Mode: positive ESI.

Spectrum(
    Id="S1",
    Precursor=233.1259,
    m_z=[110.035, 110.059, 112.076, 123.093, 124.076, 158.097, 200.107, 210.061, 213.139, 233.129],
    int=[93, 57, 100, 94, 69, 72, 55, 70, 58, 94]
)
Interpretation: By mass alone: 124.076 C7H10NO+, 112.076 C6H10NO+. Elutes at 8.3 min.

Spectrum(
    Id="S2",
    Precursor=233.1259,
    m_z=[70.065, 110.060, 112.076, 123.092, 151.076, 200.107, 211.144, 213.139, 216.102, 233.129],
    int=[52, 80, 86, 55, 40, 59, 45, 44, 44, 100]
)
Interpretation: By mass alone: 123.092 C7H11N2+, 112.076 C6H10NO+, 70.065 C4H8N+. Elutes at 8.3 min.

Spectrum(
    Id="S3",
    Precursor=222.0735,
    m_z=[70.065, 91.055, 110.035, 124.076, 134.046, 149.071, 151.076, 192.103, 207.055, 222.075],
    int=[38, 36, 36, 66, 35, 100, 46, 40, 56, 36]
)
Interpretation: Ion formula C9H13NNaO4+; adduct and structure open. Another ion of the same compound would help confirm this. Elutes at 9.0 min.

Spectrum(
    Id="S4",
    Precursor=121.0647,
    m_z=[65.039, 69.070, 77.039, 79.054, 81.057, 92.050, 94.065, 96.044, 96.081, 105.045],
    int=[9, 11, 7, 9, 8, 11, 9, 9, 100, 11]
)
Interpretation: Assigned ions: 79.054 C6H7+, 77.039 C6H5+, 65.039 C5H5+. Ion formula C8H9O+; adduct and structure open. Some main peaks are unassigned, so the spectrum may be mixed. Elutes at 8.7 min.

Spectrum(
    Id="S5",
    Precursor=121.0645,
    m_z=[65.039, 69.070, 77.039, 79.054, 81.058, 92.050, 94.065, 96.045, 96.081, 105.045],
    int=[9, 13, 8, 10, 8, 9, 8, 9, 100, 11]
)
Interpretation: Peaks explained: 79.054 C6H7+, 77.039 C6H5+, 65.039 C5H5+. Ion formula C8H9O+; adduct and structure open. Some main peaks are unassigned, so the spectrum may be mixed. Elutes at 8.7 min.

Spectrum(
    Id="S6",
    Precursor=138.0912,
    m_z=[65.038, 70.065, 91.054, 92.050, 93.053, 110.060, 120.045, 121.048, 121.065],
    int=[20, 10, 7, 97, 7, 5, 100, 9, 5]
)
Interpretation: Assigned ions: 92.050 C6H6N+, 65.038 C5H5+. Ion formula C8H12NO+; adduct and structure open. Elutes at 8.7 min.

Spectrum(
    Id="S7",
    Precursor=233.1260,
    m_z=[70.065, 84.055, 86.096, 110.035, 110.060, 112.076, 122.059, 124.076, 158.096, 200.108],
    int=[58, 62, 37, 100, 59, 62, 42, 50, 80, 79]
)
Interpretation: Tentative composition C11H18N2NaO2+. Another ion of the same compound would help confirm this. Elutes at 8.3 min.

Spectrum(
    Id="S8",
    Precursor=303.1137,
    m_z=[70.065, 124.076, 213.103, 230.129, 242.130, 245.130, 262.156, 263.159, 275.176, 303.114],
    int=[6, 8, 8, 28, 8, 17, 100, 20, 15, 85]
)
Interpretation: Tentative composition C14H20N2NaO2S+. Another ion of the same compound would help confirm this. Elutes at 8.4 min.

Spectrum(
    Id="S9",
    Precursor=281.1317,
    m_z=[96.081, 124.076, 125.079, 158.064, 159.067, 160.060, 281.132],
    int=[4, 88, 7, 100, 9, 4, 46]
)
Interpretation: Peaks explained: 158.064 C7H12NOS+, 124.076 C7H10NO+, 96.081 C6H10N+. Tentative composition C14H21N2O2S+. Elutes at 8.4 min.

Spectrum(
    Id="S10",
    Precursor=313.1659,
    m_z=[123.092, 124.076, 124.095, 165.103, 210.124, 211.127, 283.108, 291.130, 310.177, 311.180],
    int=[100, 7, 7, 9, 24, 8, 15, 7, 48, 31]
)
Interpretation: By mass alone: 165.103 C9H13N2O+, 124.076 C7H10NO+, 123.092 C7H11N2+. Elutes at 8.2 min.

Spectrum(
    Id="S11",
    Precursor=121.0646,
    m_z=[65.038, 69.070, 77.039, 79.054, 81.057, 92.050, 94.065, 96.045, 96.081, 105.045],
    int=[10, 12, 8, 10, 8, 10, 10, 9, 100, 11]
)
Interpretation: Ion formula C8H9O+; adduct and structure open. Some main peaks are unassigned, so the spectrum may be mixed. Elutes at 8.7 min.

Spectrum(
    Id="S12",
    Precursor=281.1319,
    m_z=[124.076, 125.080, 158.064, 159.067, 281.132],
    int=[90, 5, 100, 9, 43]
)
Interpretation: Fragments: 158.064 C7H12NOS+, 124.076 C7H10NO+. Tentative composition C14H21N2O2S+. Elutes at 8.4 min.

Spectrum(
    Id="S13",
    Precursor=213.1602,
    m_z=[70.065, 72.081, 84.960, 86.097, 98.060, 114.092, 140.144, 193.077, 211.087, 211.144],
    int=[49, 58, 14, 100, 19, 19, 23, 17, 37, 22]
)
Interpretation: Fragment formulas: 140.144 C9H18N+, 86.097 C5H12N+, 72.081 C4H10N+, 70.065 C4H8N+. Tentative composition C11H21N2O2+. Class: Carboxylic acids and derivatives. Elutes at 8.6 min.

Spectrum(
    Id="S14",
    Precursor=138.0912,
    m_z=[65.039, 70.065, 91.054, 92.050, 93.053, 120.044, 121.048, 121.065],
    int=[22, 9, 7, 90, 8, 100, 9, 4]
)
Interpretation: Fragment formulas: 92.050 C6H6N+, 70.065 C4H8N+, 65.039 C5H5+. Ion formula C8H12NO+; adduct and structure open. Elutes at 8.7 min.

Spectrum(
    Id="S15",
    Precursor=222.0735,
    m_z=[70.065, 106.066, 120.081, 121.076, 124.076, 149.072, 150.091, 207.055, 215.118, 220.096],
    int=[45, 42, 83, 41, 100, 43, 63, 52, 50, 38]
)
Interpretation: Ion formula C9H13NNaO4+; adduct and structure open. Another ion of the same compound would help confirm this. Elutes at 9.0 min.

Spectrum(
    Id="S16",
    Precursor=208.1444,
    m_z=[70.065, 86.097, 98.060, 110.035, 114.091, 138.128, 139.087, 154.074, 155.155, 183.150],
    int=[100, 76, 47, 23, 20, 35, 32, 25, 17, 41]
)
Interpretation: Main product ions: 86.097 C5H12N+, 70.065 C4H8N+. Tentative composition C11H18N3O+. Elutes at 8.5 min.

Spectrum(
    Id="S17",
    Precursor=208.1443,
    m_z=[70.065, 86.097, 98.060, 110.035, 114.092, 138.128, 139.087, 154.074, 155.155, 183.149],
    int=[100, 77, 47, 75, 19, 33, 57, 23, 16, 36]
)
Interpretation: Peaks explained: 139.087 C7H11N2O+, 138.128 C9H16N+, 110.035 C4H4N3O+, 98.060 C5H8NO+, 86.097 C5H12N+, 70.065 C4H8N+. Tentative composition C11H18N3O+. Elutes at 8.5 min.

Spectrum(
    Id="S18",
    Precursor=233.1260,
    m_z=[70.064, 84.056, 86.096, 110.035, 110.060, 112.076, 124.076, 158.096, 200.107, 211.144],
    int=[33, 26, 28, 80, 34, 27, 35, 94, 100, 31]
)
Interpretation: Ion formula C11H18N2NaO2+; adduct and structure open. Class: Carboxylic acids and derivatives. Another ion of the same compound would help confirm this. Elutes at 8.2 min.

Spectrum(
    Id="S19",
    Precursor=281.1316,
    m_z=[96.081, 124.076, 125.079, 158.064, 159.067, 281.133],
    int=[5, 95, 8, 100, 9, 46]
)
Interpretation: Peaks explained: 158.064 C7H12NOS+, 124.076 C7H10NO+, 96.081 C6H10N+. Tentative composition C14H21N2O2S+. Elutes at 8.4 min.

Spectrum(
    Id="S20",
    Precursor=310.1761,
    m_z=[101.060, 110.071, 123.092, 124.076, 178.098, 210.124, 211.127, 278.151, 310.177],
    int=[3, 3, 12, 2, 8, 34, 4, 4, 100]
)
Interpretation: Formula candidates: C15H24N3O4+ (score 0.56, explains 68%). Top candidate: [M+H]+ of C15H23N3O4. Losses from the precursor: CH4O to 278.151. By mass alone: 124.076 C7H10NO+, 123.092 C7H11N2+, 110.071 C5H8N3+, 101.060 C5H9O2+. Elutes at 8.2 min.

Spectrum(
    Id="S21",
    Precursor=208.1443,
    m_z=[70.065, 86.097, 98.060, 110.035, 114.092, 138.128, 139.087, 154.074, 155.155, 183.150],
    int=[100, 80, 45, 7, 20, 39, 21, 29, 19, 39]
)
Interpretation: Assigned ions: 139.087 C7H11N2O+, 138.128 C9H16N+, 114.092 C6H12NO+, 98.060 C5H8NO+, 86.097 C5H12N+, 70.065 C4H8N+. Tentative composition C11H18N3O+. Elutes at 8.4 min.

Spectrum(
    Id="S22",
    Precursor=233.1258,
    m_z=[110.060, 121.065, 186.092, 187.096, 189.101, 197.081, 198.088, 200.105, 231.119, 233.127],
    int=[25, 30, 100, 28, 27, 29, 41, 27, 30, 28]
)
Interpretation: Ion formula C11H18N2NaO2+; adduct and structure open. Another ion of the same compound would help confirm this. Elutes at 8.9 min.

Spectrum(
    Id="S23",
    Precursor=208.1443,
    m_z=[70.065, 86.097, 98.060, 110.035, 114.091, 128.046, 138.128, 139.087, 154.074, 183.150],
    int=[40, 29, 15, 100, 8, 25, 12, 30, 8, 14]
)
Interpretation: Assigned ions: 139.087 C7H11N2O+, 138.128 C9H16N+, 110.035 C4H4N3O+, 98.060 C5H8NO+, 86.097 C5H12N+, 70.065 C4H8N+. Tentative composition C11H18N3O+. Elutes at 8.5 min.

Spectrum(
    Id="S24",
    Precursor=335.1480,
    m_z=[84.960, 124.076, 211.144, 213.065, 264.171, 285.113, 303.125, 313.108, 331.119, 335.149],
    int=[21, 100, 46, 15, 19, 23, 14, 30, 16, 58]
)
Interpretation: By mass alone: 124.076 C7H10NO+. Elutes at 8.2 min.

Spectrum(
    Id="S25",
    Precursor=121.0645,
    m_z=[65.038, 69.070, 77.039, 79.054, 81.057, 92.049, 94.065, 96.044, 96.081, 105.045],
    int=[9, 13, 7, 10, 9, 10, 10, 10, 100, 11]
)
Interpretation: Main product ions: 79.054 C6H7+, 65.038 C5H5+. Ion formula C8H9O+; adduct and structure open. Some main peaks are unassigned, so the spectrum may be mixed. Elutes at 8.7 min.

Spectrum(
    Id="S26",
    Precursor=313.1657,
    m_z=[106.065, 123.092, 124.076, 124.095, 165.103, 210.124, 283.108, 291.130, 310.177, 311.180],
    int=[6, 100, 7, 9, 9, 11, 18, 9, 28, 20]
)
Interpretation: Formula candidates: C17H21N4O2+ (score 0.29, explains 60%). By mass alone: 165.103 C9H13N2O+, 124.076 C7H10NO+, 123.092 C7H11N2+, 106.065 C7H8N+. Elutes at 8.3 min.

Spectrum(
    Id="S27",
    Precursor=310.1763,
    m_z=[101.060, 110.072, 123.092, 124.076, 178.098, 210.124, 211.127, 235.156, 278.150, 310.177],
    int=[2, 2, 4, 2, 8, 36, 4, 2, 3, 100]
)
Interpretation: Formula candidates: C15H24N3O4+ (score 0.30, explains 62%). By mass alone: 123.092 C7H11N2+, 110.072 C5H8N3+, 101.060 C5H9O2+. Elutes at 8.1 min.

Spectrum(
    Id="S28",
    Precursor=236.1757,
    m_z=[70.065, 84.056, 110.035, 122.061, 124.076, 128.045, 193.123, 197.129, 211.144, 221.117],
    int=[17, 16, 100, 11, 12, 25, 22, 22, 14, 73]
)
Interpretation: By mass alone: 124.076 C7H10NO+, 110.035 C4H4N3O+, 84.056 C3H6N3+, 70.065 C4H8N+. Elutes at 8.2 min.

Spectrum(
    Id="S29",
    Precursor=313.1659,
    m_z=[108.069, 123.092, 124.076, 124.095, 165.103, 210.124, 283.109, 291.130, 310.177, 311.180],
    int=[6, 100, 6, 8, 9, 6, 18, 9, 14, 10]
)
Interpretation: Formula candidates: C17H21N4O2+ (score 0.40, explains 61%). By mass alone: 165.103 C9H13N2O+, 124.076 C7H10NO+, 123.092 C7H11N2+. Elutes at 8.3 min.

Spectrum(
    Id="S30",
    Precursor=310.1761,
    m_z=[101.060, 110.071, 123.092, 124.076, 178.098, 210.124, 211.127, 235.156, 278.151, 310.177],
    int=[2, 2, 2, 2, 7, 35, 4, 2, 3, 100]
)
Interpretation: Formula candidates: C15H24N3O4+ (score 0.50, explains 62%). Top candidate: [M+H]+ of C15H23N3O4. By mass alone: 123.092 C7H11N2+, 110.071 C5H8N3+, 101.060 C5H9O2+. Elutes at 8.1 min.

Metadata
Species: Streptomyces
Acquired on: maXis
Preparation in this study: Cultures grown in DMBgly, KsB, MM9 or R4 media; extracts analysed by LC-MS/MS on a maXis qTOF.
Strain: SW4
Medium: R4
Title: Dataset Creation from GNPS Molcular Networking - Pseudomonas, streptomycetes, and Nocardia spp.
